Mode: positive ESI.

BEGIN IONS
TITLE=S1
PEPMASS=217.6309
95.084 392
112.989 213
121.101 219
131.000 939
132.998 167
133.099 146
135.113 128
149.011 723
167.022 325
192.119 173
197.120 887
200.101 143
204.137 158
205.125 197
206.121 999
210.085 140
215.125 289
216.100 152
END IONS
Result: Unknown. It comes off at 544 s.

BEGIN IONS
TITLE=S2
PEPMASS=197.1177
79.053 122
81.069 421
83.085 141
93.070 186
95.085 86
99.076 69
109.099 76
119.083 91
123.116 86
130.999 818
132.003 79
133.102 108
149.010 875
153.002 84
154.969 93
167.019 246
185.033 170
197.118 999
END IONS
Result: Losses from the precursor: CH2O2 + H2O to 133.102. Fragments with one fitting formula: 123.116 C9H15+, 93.070 C7H9+, 83.085 C6H11+, 81.069 C6H9+. It comes off at 546 s.

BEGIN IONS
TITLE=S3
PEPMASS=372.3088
81.069 68 C6H9+
95.085 86 C7H11+
109.100 80 C8H13+
121.101 65 C9H13+
123.116 96 C9H15+
135.114 42 C10H15+
161.131 48 C12H17+
163.145 45
175.146 52 C13H19+ loss of C8H23NO4
179.176 42
245.224 361 C18H29+ loss of C3H13NO4
246.228 60
263.234 999 C18H31O+ loss of C3H11NO3
264.237 147
337.202 93
337.271 277 C21H37O3+ loss of H2O + NH3
338.274 55
355.282 143 C21H39O4+ loss of NH3
END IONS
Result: Ion C21H42NO4+, likely [M+NH4]+ of C21H38O4; structure open. It comes off at 547 s.

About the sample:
Sample origin: Mus musculus
Acquired on: maXis
Preparation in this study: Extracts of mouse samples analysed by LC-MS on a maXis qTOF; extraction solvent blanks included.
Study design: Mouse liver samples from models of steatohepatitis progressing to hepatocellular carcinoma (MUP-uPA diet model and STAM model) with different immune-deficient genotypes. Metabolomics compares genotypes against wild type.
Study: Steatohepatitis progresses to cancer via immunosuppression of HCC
